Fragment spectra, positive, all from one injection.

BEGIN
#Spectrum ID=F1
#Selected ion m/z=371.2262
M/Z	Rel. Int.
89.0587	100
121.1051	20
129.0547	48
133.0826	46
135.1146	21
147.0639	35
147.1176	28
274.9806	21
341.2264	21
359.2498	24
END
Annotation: Tentative composition C16H35O9+. This scan alone may not settle the call. Some main peaks are unassigned, so the spectrum may be mixed. Eluted at 116 s.

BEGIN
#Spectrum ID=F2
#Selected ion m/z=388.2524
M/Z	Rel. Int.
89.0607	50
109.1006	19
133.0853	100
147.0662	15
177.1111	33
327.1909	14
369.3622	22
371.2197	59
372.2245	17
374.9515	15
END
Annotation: Tentative composition C16H38NO9+. This scan alone may not settle the call. Eluted at 119 s.

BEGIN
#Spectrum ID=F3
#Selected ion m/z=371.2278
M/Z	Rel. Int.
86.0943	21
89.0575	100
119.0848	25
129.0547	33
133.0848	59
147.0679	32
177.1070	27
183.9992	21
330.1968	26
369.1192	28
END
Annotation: Tentative composition C16H35O9+. This scan alone may not settle the call. Some main peaks are unassigned, so the spectrum may be mixed. Eluted at 121 s.

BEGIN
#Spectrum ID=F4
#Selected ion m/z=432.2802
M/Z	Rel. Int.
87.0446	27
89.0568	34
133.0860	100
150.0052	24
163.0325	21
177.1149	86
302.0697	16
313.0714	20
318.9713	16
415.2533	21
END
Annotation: Ion formula C18H42NO10+; adduct and structure open. Some main peaks are unassigned, so the spectrum may be mixed. Eluted at 123 s.

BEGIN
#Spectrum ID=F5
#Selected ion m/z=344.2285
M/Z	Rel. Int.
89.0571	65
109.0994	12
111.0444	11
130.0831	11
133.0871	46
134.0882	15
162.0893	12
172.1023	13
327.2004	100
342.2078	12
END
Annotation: Tentative composition C14H34NO8+. This scan alone may not settle the call. Eluted at 124 s.

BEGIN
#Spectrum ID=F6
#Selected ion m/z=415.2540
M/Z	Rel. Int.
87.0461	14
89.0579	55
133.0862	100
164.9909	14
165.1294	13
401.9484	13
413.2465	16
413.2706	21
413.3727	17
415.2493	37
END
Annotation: Likely Nonaethylene glycol, OCCOCCOCCOCCOCCOCCOCCOCCOCCO (C18H38O10, [M+H]+). Some main peaks are unassigned, so the spectrum may be mixed. Eluted at 124 s.

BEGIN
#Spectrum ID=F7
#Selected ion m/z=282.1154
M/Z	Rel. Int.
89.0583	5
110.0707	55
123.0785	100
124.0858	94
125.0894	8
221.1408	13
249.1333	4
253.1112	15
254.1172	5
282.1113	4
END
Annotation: Fragments with one fitting formula: 124.0858 C6H10N3+, 110.0707 C5H8N3+. Commonly read as 110.0707 (histidine immonium), though other structures fit. Formula: undetermined. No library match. Eluted at 126 s.

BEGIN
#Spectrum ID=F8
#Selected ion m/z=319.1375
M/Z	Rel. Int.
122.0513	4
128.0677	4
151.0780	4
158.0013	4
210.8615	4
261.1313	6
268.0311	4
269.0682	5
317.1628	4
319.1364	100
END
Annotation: Formula: undetermined. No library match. Eluted at 127 s.

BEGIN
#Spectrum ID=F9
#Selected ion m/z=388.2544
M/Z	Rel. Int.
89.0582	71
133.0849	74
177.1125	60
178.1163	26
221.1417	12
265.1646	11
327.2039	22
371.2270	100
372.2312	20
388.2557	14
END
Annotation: Likely Octaethylene glycol, OCCOCCOCCOCCOCCOCCOCCOCCO (C16H34O9, [M+NH4]+). Eluted at 130 s.

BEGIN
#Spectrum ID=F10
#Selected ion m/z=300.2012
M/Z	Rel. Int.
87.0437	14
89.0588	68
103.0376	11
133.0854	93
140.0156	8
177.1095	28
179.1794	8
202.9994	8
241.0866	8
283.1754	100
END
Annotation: Tentative composition C12H30NO7+. Eluted at 131 s.
Peak formulas, by exact mass: 133.0854 C6H13O3+; 103.0376 C4H7O3+; 89.0588 C4H9O2+; 87.0437 C4H7O2+

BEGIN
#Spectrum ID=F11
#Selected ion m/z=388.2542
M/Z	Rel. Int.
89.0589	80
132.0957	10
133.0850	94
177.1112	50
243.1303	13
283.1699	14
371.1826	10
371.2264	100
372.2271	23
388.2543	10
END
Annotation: Likely Octaethylene glycol, OCCOCCOCCOCCOCCOCCOCCOCCO (C16H34O9, [M+NH4]+). Eluted at 131 s.
Peak formulas, by exact mass: 388.2543 C16H38NO9+ precursor; 371.2264 C16H35O9+ loss of NH3; 177.1112 C8H17O4+ from *CCOCCOCCOCCO; 133.0850 C6H13O3+ from *CCOCCOCCO; 89.0589 C4H9O2+ from *CCOCCO
Structure candidates for C16H34O9 [M+NH4]+, most likely first: Octaethylene glycol, OCCOCCOCCOCCOCCOCCOCCOCCO, p=0.85; other, p=0.15

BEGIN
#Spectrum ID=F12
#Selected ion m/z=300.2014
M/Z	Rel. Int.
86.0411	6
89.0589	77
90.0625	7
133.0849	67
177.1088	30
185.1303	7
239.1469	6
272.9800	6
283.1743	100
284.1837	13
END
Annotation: Likely Hexaethylene glycol, OCCOCCOCCOCCOCCOCCO (C12H26O7, [M+NH4]+). Eluted at 132 s.
Peak formulas, by exact mass: 283.1743 C12H27O7+ loss of NH3; 239.1469 C10H23O6+ from *OCCOCCOCCOCCOCCO; 133.0849 C6H13O3+ from *CCOCCOCCO; 89.0589 C4H9O2+ from *CCOCCO
Structure candidates for C12H26O7 [M+NH4]+, most likely first: Hexaethylene glycol, OCCOCCOCCOCCOCCOCCO, p=0.77; other, p=0.23

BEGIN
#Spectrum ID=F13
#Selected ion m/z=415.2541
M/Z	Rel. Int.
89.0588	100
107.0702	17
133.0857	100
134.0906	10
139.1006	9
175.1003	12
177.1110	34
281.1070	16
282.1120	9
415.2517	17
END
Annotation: Likely Nonaethylene glycol, OCCOCCOCCOCCOCCOCCOCCOCCOCCO (C18H38O10, [M+H]+). This scan alone may not settle the call. Eluted at 132 s.
Peak formulas, by exact mass: 415.2517 C18H39O10+ precursor; 177.1110 C8H17O4+ from *CCOCCOCCOCCO; 133.0857 C6H13O3+ from *CCOCCOCCO; 107.0702 C4H11O3+ from *OCCOCCO; 89.0588 C4H9O2+ from *CCOCCO
Structure candidates for C18H38O10 [M+H]+, most likely first: Nonaethylene glycol, OCCOCCOCCOCCOCCOCCOCCOCCOCCO, p=0.77; OCCOCCOCCOCC(COCCO)COCCOCCOCCO, p=0.03; OCCOCCOCCOCCOCCOCC(O)CCC(CO)(CO)CO, p=0.03; other, p=0.17

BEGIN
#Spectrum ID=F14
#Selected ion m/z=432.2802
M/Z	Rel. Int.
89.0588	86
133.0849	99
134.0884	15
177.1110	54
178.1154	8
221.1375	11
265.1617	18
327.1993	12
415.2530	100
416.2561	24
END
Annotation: Likely Nonaethylene glycol, OCCOCCOCCOCCOCCOCCOCCOCCOCCO (C18H38O10, [M+NH4]+). Likely class: Organooxygen compounds. Eluted at 132 s.
Peak formulas, by exact mass: 415.2530 C18H39O10+ loss of NH3; 327.1993 C14H31O8+ from *OCCOCCOCCOCCOCCOCCOCCO; 221.1375 C10H21O5+ from *CCOCCOCCOCCOCCO; 177.1110 C8H17O4+ from *CCOCCOCCOCCO; 133.0849 C6H13O3+ from *CCOCCOCCO; 89.0588 C4H9O2+ from *CCOCCO
Structure candidates for C18H38O10 [M+NH4]+, most likely first: Nonaethylene glycol, OCCOCCOCCOCCOCCOCCOCCOCCOCCO, p=0.83; other, p=0.17

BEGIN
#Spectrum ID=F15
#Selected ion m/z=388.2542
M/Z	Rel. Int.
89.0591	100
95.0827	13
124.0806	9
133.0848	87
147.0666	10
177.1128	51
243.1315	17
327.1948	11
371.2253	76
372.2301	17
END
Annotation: Likely Octaethylene glycol, OCCOCCOCCOCCOCCOCCOCCOCCO (C16H34O9, [M+NH4]+). This scan alone may not settle the call. Eluted at 132 s.
Peak formulas, by exact mass: 371.2253 C16H35O9+ loss of NH3; 133.0848 C6H13O3+ from *CCOCCOCCO; 89.0591 C4H9O2+ from *CCOCCO
Structure candidates for C16H34O9 [M+NH4]+, most likely first: Octaethylene glycol, OCCOCCOCCOCCOCCOCCOCCOCCO, p=0.77; other, p=0.23

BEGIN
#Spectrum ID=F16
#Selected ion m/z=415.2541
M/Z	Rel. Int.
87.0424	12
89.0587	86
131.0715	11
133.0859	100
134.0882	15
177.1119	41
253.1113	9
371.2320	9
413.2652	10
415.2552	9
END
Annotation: Likely Nonaethylene glycol, OCCOCCOCCOCCOCCOCCOCCOCCOCCO (C18H38O10, [M+H]+). This scan alone may not settle the call. Eluted at 133 s.
Peak formulas, by exact mass: 415.2552 C18H39O10+ precursor; 177.1119 C8H17O4+ from *CCOCCOCCOCCO; 133.0859 C6H13O3+ from *CCOCCOCCO; 89.0587 C4H9O2+ from *CCOCCO
Structure candidates for C18H38O10 [M+H]+, most likely first: Nonaethylene glycol, OCCOCCOCCOCCOCCOCCOCCOCCOCCO, p=0.77; OCCOCCOCCOCC(COCCO)COCCOCCOCCO, p=0.03; OCCOCCOCCOCCOCCOCC(O)CCC(CO)(CO)CO, p=0.03; other, p=0.17

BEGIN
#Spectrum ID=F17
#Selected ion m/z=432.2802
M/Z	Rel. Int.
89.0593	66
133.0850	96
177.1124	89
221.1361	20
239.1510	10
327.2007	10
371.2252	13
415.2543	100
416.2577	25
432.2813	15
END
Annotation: Ion formula C18H42NO10+; adduct and structure open. Another ion of the same compound would help confirm this. Eluted at 134 s.

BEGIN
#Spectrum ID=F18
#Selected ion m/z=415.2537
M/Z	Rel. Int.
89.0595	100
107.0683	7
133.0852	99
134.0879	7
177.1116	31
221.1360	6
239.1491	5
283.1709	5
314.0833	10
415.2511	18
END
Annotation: Likely Nonaethylene glycol, OCCOCCOCCOCCOCCOCCOCCOCCOCCO (C18H38O10, [M+H]+). This scan alone may not settle the call. Eluted at 134 s.
Peak formulas, by exact mass: 415.2511 C18H39O10+ precursor; 177.1116 C8H17O4+ from *CCOCCOCCOCCO; 133.0852 C6H13O3+ from *CCOCCOCCO; 89.0595 C4H9O2+ from *CCOCCO
Structure candidates for C18H38O10 [M+H]+, most likely first: Nonaethylene glycol, OCCOCCOCCOCCOCCOCCOCCOCCOCCO, p=0.77; OCCOCCOCCOCC(COCCO)COCCOCCOCCO, p=0.03; OCCOCCOCCOCCOCCOCC(O)CCC(CO)(CO)CO, p=0.03; other, p=0.17

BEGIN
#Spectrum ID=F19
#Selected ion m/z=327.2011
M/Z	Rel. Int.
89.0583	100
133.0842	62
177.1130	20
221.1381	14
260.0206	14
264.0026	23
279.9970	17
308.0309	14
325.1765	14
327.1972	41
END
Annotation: [M+H]+ of C14H30O8; best candidate, uncertain: heptaethylene glycol, OCCOCCOCCOCCOCCOCCOCCO. Eluted at 134 s.

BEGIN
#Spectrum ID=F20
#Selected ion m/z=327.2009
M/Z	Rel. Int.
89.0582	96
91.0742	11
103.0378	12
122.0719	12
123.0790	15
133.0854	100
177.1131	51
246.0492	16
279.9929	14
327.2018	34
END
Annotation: [M+H]+ of C14H30O8: heptaethylene glycol, OCCOCCOCCOCCOCCOCCOCCO. Eluted at 135 s.

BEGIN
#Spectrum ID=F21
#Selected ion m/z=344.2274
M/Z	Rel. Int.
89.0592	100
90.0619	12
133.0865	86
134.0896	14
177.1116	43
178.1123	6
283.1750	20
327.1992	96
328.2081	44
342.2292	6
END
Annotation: Likely heptaethylene glycol, OCCOCCOCCOCCOCCOCCOCCO (C14H30O8, [M+NH4]+). This scan alone may not settle the call. Eluted at 135 s.
Peak formulas, by exact mass: 327.1992 C14H31O8+ loss of NH3; 177.1116 C8H17O4+ from *CCOCCOCCOCCO; 89.0592 C4H9O2+ from *CCOCCO
Structure candidates for C14H30O8 [M+NH4]+, most likely first: heptaethylene glycol, OCCOCCOCCOCCOCCOCCOCCO, p=0.83; other, p=0.17

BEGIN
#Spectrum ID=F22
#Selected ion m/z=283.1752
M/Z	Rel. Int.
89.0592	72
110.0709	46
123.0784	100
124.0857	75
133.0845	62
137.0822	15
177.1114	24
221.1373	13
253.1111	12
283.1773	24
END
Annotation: Likely Hexaethylene glycol, OCCOCCOCCOCCOCCOCCO (C12H26O7, [M+H]+). Some main peaks are unassigned, so the spectrum may be mixed. Eluted at 136 s.

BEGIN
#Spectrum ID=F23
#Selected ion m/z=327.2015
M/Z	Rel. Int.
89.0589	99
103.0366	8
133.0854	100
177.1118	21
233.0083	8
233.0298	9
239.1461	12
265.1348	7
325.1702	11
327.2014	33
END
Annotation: [M+H]+ of C14H30O8: heptaethylene glycol, OCCOCCOCCOCCOCCOCCOCCO. This scan alone may not settle the call. Eluted at 136 s.
Peak formulas, by exact mass: 327.2014 C14H31O8+ precursor; 177.1118 C8H17O4+ from *CCOCCOCCOCCO; 133.0854 C6H13O3+ from *CCOCCOCCO; 89.0589 C4H9O2+ from *CCOCCO
Structure candidates for C14H30O8 [M+H]+, most likely first: heptaethylene glycol, OCCOCCOCCOCCOCCOCCOCCO, p=0.93; other, p=0.07

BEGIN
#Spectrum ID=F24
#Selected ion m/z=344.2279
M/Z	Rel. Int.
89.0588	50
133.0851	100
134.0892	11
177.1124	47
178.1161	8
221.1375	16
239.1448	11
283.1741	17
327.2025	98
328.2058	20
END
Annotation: Ion formula C14H34NO8+; adduct and structure open. This scan alone may not settle the call. Eluted at 136 s.

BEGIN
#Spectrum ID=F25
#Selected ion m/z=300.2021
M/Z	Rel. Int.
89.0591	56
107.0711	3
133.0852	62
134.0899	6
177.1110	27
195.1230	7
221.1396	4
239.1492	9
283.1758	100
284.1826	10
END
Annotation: Tentative composition C12H30NO7+. Another ion of the same compound would help confirm this. Eluted at 137 s.

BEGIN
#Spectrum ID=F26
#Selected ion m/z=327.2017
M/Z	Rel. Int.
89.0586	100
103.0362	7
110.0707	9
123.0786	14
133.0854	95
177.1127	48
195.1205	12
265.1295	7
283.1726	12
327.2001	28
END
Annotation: [M+H]+ of C14H30O8: heptaethylene glycol, OCCOCCOCCOCCOCCOCCOCCO. This scan alone may not settle the call. Eluted at 137 s.
Peak formulas, by exact mass: 327.2001 C14H31O8+ precursor; 133.0854 C6H13O3+ from *CCOCCOCCO; 89.0586 C4H9O2+ from *CCOCCO
Structure candidates for C14H30O8 [M+H]+, most likely first: heptaethylene glycol, OCCOCCOCCOCCOCCOCCOCCO, p=0.93; other, p=0.07

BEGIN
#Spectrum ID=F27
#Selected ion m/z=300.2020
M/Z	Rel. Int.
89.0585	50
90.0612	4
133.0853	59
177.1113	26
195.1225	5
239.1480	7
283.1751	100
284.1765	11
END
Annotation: Ion formula C12H30NO7+; adduct and structure open. Eluted at 137 s.

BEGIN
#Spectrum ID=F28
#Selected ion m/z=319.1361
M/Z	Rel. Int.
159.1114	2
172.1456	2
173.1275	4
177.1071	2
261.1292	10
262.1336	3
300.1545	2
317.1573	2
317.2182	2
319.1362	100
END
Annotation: Fragments with one fitting formula: 173.1275 C8H17N2O2+. Formula: undetermined. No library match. Eluted at 139 s.

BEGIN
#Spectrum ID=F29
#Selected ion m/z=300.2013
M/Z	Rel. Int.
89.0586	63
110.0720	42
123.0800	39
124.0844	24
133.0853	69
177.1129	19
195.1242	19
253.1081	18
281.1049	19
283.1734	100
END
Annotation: Likely Hexaethylene glycol, OCCOCCOCCOCCOCCOCCO (C12H26O7, [M+NH4]+). This scan alone may not settle the call. Eluted at 139 s.
Peak formulas, by exact mass: 283.1734 C12H27O7+ loss of NH3; 195.1242 C11H17NO2+•; 133.0853 C6H13O3+ from *CCOCCOCCO; 123.0800 C8H11O+; 89.0586 C4H9O2+ from *CCOCCO
Structure candidates for C12H26O7 [M+NH4]+, most likely first: Hexaethylene glycol, OCCOCCOCCOCCOCCOCCO, p=0.89; other, p=0.11

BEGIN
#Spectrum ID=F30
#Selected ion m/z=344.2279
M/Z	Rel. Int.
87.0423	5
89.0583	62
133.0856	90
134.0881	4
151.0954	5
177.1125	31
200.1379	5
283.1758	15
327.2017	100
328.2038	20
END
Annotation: Tentative composition C14H34NO8+. Another ion of the same compound would help confirm this. Eluted at 140 s.

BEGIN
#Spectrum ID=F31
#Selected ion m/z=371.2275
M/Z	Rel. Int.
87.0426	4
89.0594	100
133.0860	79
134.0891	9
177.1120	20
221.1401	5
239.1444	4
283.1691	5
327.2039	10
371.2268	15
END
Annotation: Ion formula C16H35O9+; adduct and structure open. This scan alone may not settle the call. Eluted at 140 s.
Peak formulas, by exact mass: 371.2268 C16H35O9+ precursor; 177.1120 C8H17O4+; 133.0860 C6H13O3+; 89.0594 C4H9O2+

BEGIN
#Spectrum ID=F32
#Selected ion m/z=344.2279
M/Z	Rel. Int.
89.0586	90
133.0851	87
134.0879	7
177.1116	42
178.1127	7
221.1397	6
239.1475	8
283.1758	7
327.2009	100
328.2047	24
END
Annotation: [M+NH4]+ of C14H30O8; best candidate, uncertain: heptaethylene glycol, OCCOCCOCCOCCOCCOCCOCCO. Eluted at 141 s.
Peak formulas, by exact mass: 327.2009 C14H31O8+ loss of NH3; 239.1475 C10H23O6+; 177.1116 C8H17O4+; 133.0851 C6H13O3+; 89.0586 C4H9O2+
Structure candidates for C14H30O8 [M+NH4]+, most likely first: heptaethylene glycol, OCCOCCOCCOCCOCCOCCOCCO, p=0.57; other, p=0.43

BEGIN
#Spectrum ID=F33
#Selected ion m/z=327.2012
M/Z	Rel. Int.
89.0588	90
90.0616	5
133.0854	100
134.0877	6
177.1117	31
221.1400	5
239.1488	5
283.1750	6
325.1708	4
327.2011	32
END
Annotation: [M+H]+ of C14H30O8; best candidate, uncertain: heptaethylene glycol, OCCOCCOCCOCCOCCOCCOCCO. Likely class: Organooxygen compounds. Eluted at 141 s.
Peak formulas, by exact mass: 327.2011 C14H31O8+ precursor; 239.1488 C10H23O6+ loss of C4H8O2; 177.1117 C8H17O4+; 133.0854 C6H13O3+; 89.0588 C4H9O2+
Structure candidates for C14H30O8 [M+H]+, most likely first: heptaethylene glycol, OCCOCCOCCOCCOCCOCCOCCO, p=0.50; other, p=0.50

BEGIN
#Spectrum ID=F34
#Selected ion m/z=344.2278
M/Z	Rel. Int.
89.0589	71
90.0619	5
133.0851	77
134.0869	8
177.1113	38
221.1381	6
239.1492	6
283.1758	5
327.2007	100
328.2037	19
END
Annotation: [M+NH4]+ of C14H30O8; best candidate, uncertain: heptaethylene glycol, OCCOCCOCCOCCOCCOCCOCCO. Eluted at 142 s.
Peak formulas, by exact mass: 327.2007 C14H31O8+ loss of NH3; 177.1113 C8H17O4+; 133.0851 C6H13O3+; 89.0589 C4H9O2+
Structure candidates for C14H30O8 [M+NH4]+, most likely first: heptaethylene glycol, OCCOCCOCCOCCOCCOCCOCCO, p=0.57; other, p=0.43

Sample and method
Organism or sample type: Homo sapiens
Acquired on: maXis
This injection: extract: 90% ethanol-water; material: feces (swab extract)
Project: AMG Veg 500 09222016
Tags: fecal, American Gut, plant eaters
